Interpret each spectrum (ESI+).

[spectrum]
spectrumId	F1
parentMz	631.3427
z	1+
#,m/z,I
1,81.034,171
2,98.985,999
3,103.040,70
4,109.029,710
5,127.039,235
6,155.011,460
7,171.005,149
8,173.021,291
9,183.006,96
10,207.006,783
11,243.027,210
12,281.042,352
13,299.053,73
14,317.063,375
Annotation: Candidate ion formulas, none certain: C28H56O13P+ (100% of fragment height); C33H52NaO10+ (100% of fragment height). Fragments with one fitting formula: 127.039 C6H7O3+, 109.029 C6H5O2+, 103.040 C4H7O3+, 81.034 C5H5O+. It comes off at 9.5 min.

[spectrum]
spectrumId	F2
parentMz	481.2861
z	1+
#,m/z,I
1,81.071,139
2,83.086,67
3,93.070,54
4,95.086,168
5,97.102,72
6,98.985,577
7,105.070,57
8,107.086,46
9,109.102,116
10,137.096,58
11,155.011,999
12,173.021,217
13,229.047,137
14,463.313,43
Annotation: Fragments with one fitting formula: 137.096 C9H13O+, 109.102 C8H13+, 105.070 C8H9+, 97.102 C7H13+, 95.086 C7H11+, 93.070 C7H9+, 83.086 C6H11+, 81.071 C6H9+. It comes off at 9.5 min.

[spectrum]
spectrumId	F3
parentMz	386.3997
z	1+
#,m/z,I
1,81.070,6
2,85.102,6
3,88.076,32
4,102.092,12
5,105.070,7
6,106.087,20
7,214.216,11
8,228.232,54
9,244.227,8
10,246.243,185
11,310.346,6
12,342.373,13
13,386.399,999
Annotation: [M]+ of C24H52NO2; probably didecyl-bis(2-hydroxyethyl)azanium, CCCCCCCCCC[N+](CCO)(CCO)CCCCCCCCCC or a near isomer. It comes off at 9.5 min.
Peak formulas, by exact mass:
  m/z 386.399 C24H52NO2+ (precursor)
  m/z 342.373 C22H48NO+ (loss of C2H4O)
  m/z 246.243 C14H32NO2+ (loss of C10H20)
  m/z 244.227 C14H30NO2+ (loss of C10H22)
  m/z 228.232 C14H30NO+ (loss of C10H22O)
  m/z 214.216 C13H28NO+ (loss of C11H24O)
  m/z 106.087 C4H12NO2+
  m/z 102.092 C5H12NO+
  m/z 88.076 C4H10NO+
Candidates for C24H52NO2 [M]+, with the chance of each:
  didecyl-bis(2-hydroxyethyl)azanium, CCCCCCCCCC[N+](CCO)(CCO)CCCCCCCCCC 72%
  something else 28%

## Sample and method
Organism: Mus musculus
Instrument: Q Exactive
Preparation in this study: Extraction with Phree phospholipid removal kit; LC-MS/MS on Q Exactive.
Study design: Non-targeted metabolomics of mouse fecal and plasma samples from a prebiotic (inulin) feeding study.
This injection: material: feces; treatment: inulin prebiotic; extract: Phree phospholipid removal kit
Dataset: Plasma and Fecal Samples
